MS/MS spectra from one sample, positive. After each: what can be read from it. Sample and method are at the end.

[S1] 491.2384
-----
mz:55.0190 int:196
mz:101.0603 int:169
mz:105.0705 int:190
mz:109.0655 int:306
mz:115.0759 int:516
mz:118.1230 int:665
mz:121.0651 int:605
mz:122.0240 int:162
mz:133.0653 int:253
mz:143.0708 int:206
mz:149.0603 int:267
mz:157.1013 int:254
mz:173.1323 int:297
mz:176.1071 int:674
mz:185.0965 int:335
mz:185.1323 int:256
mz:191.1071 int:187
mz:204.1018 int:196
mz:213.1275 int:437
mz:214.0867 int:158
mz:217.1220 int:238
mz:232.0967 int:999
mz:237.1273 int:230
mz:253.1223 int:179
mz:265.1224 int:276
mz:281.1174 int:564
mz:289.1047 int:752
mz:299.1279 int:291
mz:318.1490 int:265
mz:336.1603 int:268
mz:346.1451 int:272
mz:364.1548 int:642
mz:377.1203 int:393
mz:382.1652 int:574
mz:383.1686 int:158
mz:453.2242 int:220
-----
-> Best ion formula, uncertain: C25H35N2O8+. Retention time: 651 s.

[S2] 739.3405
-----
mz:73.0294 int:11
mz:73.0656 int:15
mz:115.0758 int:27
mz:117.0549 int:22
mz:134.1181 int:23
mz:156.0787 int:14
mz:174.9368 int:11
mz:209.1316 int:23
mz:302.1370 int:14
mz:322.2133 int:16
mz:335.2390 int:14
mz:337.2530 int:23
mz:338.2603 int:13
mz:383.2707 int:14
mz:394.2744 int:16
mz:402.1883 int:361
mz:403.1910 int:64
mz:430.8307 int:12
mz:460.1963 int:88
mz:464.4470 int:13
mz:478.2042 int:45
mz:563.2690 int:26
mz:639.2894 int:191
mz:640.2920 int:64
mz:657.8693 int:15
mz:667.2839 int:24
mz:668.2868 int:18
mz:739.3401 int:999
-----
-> Low-mass fragments fit 134.1181 C6H16NO2+, 117.0549 C5H9O3+. No formula scored well. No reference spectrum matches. Retention time: 650 s.

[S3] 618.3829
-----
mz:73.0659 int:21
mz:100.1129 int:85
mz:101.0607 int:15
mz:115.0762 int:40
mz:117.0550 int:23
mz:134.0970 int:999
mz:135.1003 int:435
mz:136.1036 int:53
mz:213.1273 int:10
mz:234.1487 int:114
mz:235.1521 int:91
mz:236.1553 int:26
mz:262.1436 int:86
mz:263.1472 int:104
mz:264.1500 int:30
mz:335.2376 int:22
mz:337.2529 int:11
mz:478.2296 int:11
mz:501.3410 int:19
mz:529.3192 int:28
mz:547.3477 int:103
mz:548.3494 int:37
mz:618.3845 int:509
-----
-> Low-mass fragments fit 134.0970 C9H12N+, 100.1129 C6H14N+. No formula scored well. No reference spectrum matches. Retention time: 655 s.

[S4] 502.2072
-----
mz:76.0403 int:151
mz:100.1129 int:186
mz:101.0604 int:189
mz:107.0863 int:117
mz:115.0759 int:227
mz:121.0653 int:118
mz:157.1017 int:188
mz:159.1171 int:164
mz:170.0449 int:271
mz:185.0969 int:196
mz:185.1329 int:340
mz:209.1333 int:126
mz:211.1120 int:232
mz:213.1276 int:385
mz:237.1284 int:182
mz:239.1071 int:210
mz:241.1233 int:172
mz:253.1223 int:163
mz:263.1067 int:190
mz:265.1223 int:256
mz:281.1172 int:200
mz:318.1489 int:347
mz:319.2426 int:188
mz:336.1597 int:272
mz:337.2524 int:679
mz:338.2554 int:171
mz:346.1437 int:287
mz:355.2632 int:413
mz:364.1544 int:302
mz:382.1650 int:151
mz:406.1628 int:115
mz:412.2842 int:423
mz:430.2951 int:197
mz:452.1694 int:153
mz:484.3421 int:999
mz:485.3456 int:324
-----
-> C26H32NO9+; most likely C26H31NO9 as [M+H]+. No structure assigned. This scan alone may not settle the call. Retention time: 657 s.

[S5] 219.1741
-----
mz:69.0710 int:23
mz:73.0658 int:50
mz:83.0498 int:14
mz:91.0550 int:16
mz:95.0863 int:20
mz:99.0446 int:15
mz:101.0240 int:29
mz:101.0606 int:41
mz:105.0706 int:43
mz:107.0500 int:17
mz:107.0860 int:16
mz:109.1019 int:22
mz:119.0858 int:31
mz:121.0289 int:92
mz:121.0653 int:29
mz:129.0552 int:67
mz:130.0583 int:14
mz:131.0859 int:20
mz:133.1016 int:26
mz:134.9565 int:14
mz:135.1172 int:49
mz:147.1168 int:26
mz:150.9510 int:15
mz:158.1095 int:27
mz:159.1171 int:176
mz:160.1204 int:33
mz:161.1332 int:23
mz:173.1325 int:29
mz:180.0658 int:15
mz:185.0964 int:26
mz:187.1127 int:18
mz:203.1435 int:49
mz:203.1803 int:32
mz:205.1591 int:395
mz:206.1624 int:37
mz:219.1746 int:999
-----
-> Composition C15H23O+; not identified further. This scan alone may not settle the call. Retention time: 652 s.
Candidates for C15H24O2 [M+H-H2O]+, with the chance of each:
0.10 2,6-di-tert-butyl-4-methoxyphenol, COc1cc(C(C)(C)C)c(O)c(C(C)(C)C)c1
0.09 3,5-Di-tert-butyl-4-hydroxybenzyl alcohol, CC(C)(C)c1cc(CO)cc(C(C)(C)C)c1O
0.81 something else

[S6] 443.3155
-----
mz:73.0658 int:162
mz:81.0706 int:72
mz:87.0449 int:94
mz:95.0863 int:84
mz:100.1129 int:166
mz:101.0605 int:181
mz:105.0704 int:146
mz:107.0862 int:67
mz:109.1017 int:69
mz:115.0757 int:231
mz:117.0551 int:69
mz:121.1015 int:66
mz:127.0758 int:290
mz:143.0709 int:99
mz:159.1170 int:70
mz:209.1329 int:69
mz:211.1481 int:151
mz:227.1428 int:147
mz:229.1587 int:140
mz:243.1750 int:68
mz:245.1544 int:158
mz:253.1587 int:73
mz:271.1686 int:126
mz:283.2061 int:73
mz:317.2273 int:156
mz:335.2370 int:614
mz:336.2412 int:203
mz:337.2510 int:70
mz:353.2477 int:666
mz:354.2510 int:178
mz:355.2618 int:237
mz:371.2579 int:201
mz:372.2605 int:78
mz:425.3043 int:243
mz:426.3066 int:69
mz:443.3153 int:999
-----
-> Best ion formula, uncertain: C28H43O4+. Retention time: 658 s.

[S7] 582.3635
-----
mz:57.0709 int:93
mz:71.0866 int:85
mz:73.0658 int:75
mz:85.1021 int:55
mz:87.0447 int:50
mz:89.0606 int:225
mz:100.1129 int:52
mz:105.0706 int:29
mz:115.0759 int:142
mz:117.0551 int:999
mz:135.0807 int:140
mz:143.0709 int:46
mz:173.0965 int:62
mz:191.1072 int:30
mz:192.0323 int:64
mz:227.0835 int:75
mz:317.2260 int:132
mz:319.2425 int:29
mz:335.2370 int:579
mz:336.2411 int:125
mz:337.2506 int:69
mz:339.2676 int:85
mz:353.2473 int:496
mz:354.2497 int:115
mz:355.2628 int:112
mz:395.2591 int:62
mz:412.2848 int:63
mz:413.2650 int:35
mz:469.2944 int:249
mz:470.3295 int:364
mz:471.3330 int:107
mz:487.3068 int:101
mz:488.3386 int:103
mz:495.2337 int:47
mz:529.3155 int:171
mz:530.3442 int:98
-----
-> Best ion formula, uncertain: C31H52NO9+. Retention time: 654 s.

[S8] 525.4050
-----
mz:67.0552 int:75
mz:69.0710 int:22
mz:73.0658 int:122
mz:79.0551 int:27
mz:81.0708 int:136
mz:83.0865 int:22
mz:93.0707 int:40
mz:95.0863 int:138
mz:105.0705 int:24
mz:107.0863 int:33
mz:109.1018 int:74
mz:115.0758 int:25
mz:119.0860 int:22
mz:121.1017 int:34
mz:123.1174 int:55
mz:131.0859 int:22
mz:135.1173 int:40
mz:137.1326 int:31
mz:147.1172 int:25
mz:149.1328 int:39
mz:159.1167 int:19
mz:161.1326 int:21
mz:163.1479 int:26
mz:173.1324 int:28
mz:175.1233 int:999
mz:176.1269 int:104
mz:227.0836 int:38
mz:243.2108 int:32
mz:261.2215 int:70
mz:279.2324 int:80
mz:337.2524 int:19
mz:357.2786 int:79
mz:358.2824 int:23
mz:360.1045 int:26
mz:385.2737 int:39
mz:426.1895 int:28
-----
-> Low-mass fragments fit 123.1174 C9H15+, 109.1018 C8H13+, 95.0863 C7H11+, 81.0708 C6H9+, 73.0658 C4H9O+, 67.0552 C5H7+. Formula candidates: C33H53N2O3+ (score 0.37, explains 94%). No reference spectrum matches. Retention time: 662 s.

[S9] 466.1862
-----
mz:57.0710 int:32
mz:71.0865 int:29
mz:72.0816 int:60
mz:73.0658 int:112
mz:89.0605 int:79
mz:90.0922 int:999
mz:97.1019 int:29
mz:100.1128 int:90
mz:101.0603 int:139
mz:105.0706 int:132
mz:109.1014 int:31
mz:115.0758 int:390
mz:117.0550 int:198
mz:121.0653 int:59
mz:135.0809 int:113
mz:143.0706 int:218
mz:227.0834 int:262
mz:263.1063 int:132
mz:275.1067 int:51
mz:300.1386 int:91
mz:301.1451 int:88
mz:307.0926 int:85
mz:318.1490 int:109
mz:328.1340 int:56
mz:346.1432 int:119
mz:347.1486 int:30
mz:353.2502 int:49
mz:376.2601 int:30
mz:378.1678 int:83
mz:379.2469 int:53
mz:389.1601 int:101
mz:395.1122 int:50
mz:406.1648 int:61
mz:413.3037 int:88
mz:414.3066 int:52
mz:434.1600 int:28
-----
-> Losses from the precursor: C8H13NO5 to 263.1063. Best ion formula, uncertain: C26H28NO7+. Retention time: 655 s.

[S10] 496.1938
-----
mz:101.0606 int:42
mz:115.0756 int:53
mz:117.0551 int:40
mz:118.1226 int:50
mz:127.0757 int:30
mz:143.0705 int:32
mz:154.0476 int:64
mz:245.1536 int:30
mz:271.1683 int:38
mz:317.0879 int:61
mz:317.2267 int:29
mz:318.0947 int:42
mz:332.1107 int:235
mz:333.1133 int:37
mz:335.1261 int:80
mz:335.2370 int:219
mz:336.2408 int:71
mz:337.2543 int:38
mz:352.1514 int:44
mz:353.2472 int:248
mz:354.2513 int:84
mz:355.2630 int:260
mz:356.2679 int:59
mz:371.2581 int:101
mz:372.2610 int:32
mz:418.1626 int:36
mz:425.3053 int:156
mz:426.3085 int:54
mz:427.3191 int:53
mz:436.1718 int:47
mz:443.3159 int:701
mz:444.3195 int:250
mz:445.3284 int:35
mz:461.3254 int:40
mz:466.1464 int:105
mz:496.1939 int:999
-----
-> Composition C25H31NNaO8+; not identified further. This scan alone may not settle the call. Much of the strong signal is not assigned to this ion. Retention time: 650 s.

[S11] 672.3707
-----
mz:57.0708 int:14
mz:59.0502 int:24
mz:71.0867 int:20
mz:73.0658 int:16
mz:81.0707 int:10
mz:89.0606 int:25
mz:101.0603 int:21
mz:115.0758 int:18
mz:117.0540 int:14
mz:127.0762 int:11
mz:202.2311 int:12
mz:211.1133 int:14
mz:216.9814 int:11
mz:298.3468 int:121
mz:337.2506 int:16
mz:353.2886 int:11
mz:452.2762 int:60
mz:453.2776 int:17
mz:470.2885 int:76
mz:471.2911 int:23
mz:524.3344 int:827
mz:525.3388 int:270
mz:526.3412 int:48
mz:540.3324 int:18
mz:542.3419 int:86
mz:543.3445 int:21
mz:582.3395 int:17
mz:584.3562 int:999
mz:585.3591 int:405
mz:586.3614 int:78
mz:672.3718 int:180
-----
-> C35H55NNaO10+; most likely C35H55NO10 as [M+Na]+. No structure assigned. Class: Steroids and steroid derivatives. This ion alone may not settle the call. Retention time: 651 s.

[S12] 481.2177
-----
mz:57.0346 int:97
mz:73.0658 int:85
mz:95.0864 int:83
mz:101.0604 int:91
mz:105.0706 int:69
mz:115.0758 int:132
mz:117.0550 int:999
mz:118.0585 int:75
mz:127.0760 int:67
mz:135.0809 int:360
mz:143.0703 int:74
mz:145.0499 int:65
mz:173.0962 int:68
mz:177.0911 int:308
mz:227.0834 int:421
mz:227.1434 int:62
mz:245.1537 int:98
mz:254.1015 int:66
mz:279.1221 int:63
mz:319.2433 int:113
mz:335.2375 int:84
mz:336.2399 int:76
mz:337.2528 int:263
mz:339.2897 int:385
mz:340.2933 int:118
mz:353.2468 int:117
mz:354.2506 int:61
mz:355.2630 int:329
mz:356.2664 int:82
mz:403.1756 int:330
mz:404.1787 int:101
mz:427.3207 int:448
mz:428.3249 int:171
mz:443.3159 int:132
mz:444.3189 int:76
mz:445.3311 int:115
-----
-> Low-mass fragments fit 117.0550 C5H9O3+, 105.0706 C8H9+, 101.0604 C5H9O2+, 95.0864 C7H11+, 73.0658 C4H9O+, 57.0346 C3H5O+. No formula scored well. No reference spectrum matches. Retention time: 650 s.

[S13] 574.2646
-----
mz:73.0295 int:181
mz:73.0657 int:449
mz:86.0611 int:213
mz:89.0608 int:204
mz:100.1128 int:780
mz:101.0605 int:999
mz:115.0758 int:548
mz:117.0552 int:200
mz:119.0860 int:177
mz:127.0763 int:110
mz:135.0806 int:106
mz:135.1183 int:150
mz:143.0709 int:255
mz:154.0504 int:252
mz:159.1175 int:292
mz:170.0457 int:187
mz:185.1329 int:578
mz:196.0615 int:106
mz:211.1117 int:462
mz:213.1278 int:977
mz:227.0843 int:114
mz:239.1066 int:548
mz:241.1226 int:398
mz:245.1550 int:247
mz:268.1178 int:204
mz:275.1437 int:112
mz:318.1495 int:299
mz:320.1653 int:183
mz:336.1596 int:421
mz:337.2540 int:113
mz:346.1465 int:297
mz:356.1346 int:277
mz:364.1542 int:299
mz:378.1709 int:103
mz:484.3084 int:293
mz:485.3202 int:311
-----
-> C30H40NO10+; most likely C30H39NO10 as [M+H]+. No structure assigned. This scan alone may not settle the call. Retention time: 655 s.

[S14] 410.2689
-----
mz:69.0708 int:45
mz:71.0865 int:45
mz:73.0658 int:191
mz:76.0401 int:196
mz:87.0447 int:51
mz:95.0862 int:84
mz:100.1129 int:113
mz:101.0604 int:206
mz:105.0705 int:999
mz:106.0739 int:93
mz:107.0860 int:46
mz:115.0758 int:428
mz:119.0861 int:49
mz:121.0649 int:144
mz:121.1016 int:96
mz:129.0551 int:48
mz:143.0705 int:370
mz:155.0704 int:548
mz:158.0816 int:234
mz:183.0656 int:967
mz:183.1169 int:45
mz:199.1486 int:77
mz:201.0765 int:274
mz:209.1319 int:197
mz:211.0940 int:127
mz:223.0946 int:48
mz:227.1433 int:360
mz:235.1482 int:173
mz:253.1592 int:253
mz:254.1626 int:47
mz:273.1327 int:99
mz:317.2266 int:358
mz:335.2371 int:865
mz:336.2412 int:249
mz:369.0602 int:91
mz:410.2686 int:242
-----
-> Losses from the precursor: C2H5NO2 to 335.2371. Best ion formula, uncertain: C26H36NO3+. Possibly formed in the source. Retention time: 662 s.

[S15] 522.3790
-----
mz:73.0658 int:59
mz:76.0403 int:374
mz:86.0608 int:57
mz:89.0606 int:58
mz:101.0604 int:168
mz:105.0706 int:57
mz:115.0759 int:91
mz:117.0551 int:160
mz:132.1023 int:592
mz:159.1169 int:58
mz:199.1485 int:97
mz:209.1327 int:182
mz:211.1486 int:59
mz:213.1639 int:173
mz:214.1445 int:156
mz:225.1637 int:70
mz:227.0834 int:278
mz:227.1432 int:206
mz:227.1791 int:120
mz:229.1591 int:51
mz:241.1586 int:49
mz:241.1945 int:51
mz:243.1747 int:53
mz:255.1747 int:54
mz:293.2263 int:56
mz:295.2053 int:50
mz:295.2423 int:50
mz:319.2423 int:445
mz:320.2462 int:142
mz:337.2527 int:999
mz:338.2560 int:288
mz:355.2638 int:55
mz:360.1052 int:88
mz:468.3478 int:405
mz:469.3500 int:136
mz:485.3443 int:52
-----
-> Losses from the precursor: 3 H2O to 468.3478. Composition C30H52NO6+; not identified further. Class: Steroids and steroid derivatives. Retention time: 657 s.

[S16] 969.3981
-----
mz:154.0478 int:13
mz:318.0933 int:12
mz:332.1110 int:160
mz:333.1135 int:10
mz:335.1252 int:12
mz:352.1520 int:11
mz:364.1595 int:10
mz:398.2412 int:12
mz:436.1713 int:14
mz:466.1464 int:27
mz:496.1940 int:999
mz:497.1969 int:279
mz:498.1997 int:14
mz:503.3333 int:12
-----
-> Best ion formula, uncertain: C50H62N2NaO16+. Retention time: 649 s.

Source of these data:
Source: Fusarium fujikuroi
MS platform: Q Exactive
Treatment: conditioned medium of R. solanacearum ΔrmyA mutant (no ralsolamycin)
Medium: high-nitrogen ICI medium (60 mM NH4NO3)
Material: culture extract
Dataset: Fusarium
